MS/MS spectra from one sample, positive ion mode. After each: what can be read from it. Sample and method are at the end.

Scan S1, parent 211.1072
minor [0-10%] | 211.1087 [C10H15N2O3+ (precursor)]	195.1130	152.0902	139.0505 [C6H7N2O2+ (C4H8O lost)]	123.0911 [C7H11N2+ (C3H4O3 lost)]	123.0548 [C6H7N2O+ (C4H8O2 lost)]
moderate [10-50%] | 193.0979 [C10H13N2O2+ (H2O lost)]	149.0594 [C9H9O2+ (CH6N2O lost)]	105.0336 [C7H5O+ (C3H10N2O2 lost)]
major [50-100%] | 151.0869 [C8H11N2O+ (C2H4O2 lost)]
Call: Tentative composition C10H15N2O3+. Observed at 0.3 min.

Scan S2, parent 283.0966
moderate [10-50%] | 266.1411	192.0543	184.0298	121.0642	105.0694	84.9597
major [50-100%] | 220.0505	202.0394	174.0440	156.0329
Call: Reads as calcium adduct ion (CaC11H19N2O4+). Observed at 0.5 min.

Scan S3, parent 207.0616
moderate [10-50%] | 174.9849	159.0923 [C10H11N2+ (OS lost)]	144.0806 [C10H10N+ (HNOS lost)]	142.0663 [C10H8N+ (H3NOS lost)]	132.0800 [C9H10N+ (CHNOS lost)]	117.0594	115.0527 [C9H7+ (CH4N2OS lost)]
major [50-100%] | 146.0596 [C9H8NO+ (CH3NS lost)]	143.0719	118.0653 [C8H8N+ (C2H3NOS lost)]
Call: Tentative composition C10H11N2OS+. This spectrum alone may not be enough to confirm it. Observed at 0.7 min.

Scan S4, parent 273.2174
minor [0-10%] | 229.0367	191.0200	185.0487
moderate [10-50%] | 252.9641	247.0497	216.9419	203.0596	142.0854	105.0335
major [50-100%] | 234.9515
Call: No annotation. Observed at 1.2 min.

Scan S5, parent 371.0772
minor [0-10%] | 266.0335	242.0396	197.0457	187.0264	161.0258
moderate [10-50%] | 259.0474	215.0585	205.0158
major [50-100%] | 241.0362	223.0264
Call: Reads as metal adduct ion. Observed at 2.6 min.

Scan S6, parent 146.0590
moderate [10-50%] | 146.0585 [C9H8NO+ (precursor)]	132.0431 [C8H6NO+ (CH2 lost)]	129.0473	109.0214	105.0443	103.0533 [C8H7+ (HNCO lost)]	94.0401	91.0540 [C7H7+ (C2HNO lost)]
major [50-100%] | 128.0484 [C9H6N+ (H2O lost)]	107.0485 [C7H7O+ (C2HN lost)]
Call: Tentative composition C9H8NO+. Possibly formed in the source. Observed at 2.6 min.

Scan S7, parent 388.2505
minor [0-10%] | 386.2350	327.1997 [C14H31O8+ (C2H7NO lost)]	285.0993	134.0881	90.0609
moderate [10-50%] | 371.2239 [C16H35O9+ (NH3 lost)]	177.1106 [C8H17O4+]
major [50-100%] | 133.0850 [C6H13O3+]	89.0587 [C4H9O2+]
Call: Likely Octaethylene glycol, OCCOCCOCCOCCOCCOCCOCCOCCO (C16H34O9, [M+NH4]+). Observed at 2.8 min.
Possible structures for C16H34O9 [M+NH4]+ (probability): Octaethylene glycol, OCCOCCOCCOCCOCCOCCOCCOCCO, p=88% | something else, p=12%

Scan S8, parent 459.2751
moderate [10-50%] | 457.1909	253.1403	246.1315	235.0826 [C9H15O7+]	233.0770	217.0713 [C9H13O6+]	177.1100	134.0867
major [50-100%] | 133.0849 [C6H13O3+]	89.0587 [C4H9O2+]
Call: Likely decaethylene glycol, OCCOCCOCCOCCOCCOCCOCCOCCOCCOCCO (C20H42O11, [M+H]+). This scan alone may not settle the call. Observed at 3.1 min.
Possible structures for C20H42O11 [M+H]+ (probability): decaethylene glycol, OCCOCCOCCOCCOCCOCCOCCOCCOCCOCCO, p=76% | something else, p=24%

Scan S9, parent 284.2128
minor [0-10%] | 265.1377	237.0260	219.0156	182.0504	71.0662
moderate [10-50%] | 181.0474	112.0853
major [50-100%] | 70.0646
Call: Ranked ion formulas (unconfirmed): C18H26N3+ 0.13. Fragments with one fitting formula: 70.0646 C4H8N+. Possible markers: 70.0646 (proline immonium). Observed at 3.3 min.

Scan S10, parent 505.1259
minor [0-10%] | 365.0824 [C15H18NaO9+ (C7H8O3 lost)]	337.1014 [C18H18NaO5+ (C4H8O7 lost)]	319.1040	291.0318	263.0762	162.0257
moderate [10-50%] | 267.1549	265.1375	181.0477
major [50-100%] | 505.1257
Call: Tentatively COc1cc(OC2OC(COC(=O)c3cc(OC)c(O)c(OC)c3)C(O)C(O)C2O)ccc1O or a related isomer (C22H26O12, [M+Na]+). Observed at 3.3 min.
Possible structures for C22H26O12 [M+Na]+ (probability): 4-Hydroxy-2-methoxyphenol 1-O-(6-O-syringoyl)glucoside, COc1cc(O)ccc1OC1OC(COC(=O)c2cc(OC)c(O)c(OC)c2)C(O)C(O)C1O, p=18% | COc1cc(OC2OC(COC(=O)c3cc(OC)c(O)c(OC)c3)C(O)C(O)C2O)ccc1O, p=7% | something else, p=75%

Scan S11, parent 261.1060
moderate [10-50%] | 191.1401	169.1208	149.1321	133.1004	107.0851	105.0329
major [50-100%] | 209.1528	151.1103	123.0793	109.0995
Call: Ranked ion formulas (unconfirmed): C14H17N2OS+ 0.34; C15H18O2P+ 0.14. Observed at 3.3 min.

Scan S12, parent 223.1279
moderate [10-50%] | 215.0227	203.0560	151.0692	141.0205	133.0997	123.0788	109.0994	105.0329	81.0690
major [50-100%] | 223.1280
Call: Tentative composition C11H20NaO3+. Observed at 3.4 min.

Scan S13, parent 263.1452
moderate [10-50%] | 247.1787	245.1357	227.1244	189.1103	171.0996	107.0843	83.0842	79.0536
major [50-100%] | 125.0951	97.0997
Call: Ranked ion formulas (unconfirmed): C16H23OS+ 0.15. Neutral losses: H2O to 245.1357, 2 H2O to 227.1244. Fragments with one fitting formula: 97.0997 C7H13+, 83.0842 C6H11+. Observed at 3.4 min.

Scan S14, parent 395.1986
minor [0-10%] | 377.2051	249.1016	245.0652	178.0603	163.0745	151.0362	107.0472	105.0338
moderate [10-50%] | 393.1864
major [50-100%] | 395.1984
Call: No annotation. Observed at 3.6 min.

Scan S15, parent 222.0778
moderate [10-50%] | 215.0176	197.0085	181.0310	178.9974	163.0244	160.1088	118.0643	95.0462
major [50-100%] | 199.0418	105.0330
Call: Not annotated. Observed at 3.7 min.

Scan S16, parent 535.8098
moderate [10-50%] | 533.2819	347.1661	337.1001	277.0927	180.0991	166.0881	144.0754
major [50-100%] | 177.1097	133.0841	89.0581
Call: Fragments with one fitting formula: 144.0754 C5H10N3O2+, 89.0581 C4H9O2+. Possible markers: 89.0581 (polyethylene glycol unit). Observed at 3.9 min.

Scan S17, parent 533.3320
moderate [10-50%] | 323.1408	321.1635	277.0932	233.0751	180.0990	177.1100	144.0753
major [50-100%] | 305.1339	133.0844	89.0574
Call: Tentative composition C27H49O10+. This spectrum alone may not be enough to confirm it. Much of the strong signal is not assigned to this ion. Observed at 4.0 min.

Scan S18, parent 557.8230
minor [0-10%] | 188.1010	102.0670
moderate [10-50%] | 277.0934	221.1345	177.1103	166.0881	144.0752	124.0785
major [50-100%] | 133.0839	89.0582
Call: Fragments with one fitting formula: 144.0752 C5H10N3O2+, 89.0582 C4H9O2+. Possible markers: 89.0582 (polyethylene glycol unit). Observed at 4.0 min.

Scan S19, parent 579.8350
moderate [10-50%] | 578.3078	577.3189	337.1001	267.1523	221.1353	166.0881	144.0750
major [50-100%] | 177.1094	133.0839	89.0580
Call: Fragments with one fitting formula: 89.0580 C4H9O2+. Possible markers: 89.0580 (polyethylene glycol unit). Observed at 4.0 min.

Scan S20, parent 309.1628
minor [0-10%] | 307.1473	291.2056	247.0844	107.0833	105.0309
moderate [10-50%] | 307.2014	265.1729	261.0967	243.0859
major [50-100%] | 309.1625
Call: Neutral losses: CO2 to 265.1729. Observed at 4.0 min.

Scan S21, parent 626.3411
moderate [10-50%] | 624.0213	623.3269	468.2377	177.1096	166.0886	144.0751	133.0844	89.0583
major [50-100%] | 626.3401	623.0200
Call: Fragments with one fitting formula: 144.0751 C5H10N3O2+, 89.0583 C4H9O2+. Possible markers: 89.0583 (polyethylene glycol unit). Observed at 4.1 min.

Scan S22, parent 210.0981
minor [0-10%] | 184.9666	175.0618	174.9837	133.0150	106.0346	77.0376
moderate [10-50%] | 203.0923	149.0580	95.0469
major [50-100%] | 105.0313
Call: No annotation. Observed at 4.2 min.

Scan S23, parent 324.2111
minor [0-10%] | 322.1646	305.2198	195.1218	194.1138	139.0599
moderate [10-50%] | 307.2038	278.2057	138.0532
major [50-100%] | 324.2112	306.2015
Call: Ranked ion formulas (unconfirmed): C13H30N3O6+ 0.53. The first would be C13H29N3O6 as [M+H]+. If C13H30N3O6+: fragment formulas: 306.2015 C13H28N3O5+, 278.2057 C12H28N3O4+, 195.1218 C8H19O5+, 194.1138 C6H16N3O4+, 139.0599 C4H11O5+. Neutral losses: H2O to 306.2015, CH2O2 to 278.2057. Observed at 4.2 min.

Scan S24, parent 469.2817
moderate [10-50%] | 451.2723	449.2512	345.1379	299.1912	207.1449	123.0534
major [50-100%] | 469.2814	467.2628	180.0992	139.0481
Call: Ranked ion formulas (unconfirmed): C26H37N4O4+ 0.13. Neutral losses: H2O to 451.2723. Observed at 4.3 min.

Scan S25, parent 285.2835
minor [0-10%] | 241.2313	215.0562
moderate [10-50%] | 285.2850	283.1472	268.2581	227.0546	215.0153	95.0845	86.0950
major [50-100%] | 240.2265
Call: Neutral losses: NH3 to 268.2581, C2H7N to 240.2265. Observed at 5.3 min.

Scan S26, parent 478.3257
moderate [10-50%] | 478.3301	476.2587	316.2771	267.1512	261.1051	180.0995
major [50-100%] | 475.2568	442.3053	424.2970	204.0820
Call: Neutral losses: 2 H2O to 442.3053, 3 H2O to 424.2970. Observed at 5.3 min.

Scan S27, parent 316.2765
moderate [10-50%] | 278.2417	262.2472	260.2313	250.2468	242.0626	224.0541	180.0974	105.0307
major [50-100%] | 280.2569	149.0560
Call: Neutral losses: 2 H2O to 280.2569, 3 H2O to 262.2472. Observed at 5.4 min.

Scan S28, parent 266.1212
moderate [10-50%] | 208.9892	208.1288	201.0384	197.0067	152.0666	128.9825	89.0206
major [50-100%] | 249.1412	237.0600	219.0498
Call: Unknown. Observed at 5.4 min.

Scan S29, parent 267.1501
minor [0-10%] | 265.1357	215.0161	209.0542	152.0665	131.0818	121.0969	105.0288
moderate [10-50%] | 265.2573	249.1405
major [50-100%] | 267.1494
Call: Neutral losses: H2O to 249.1405. Observed at 5.5 min.

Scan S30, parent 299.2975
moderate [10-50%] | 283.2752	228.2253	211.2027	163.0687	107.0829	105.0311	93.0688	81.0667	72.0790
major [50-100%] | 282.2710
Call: Neutral losses: NH3 to 282.2710. Fragments with one fitting formula: 72.0790 C4H10N+. Observed at 5.8 min.

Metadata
Source: Homo sapiens
MS platform: impact
Run details: method: C18 RP-UHPLC, positive mode, Bruker Maxis Impact; material: Urine
Study: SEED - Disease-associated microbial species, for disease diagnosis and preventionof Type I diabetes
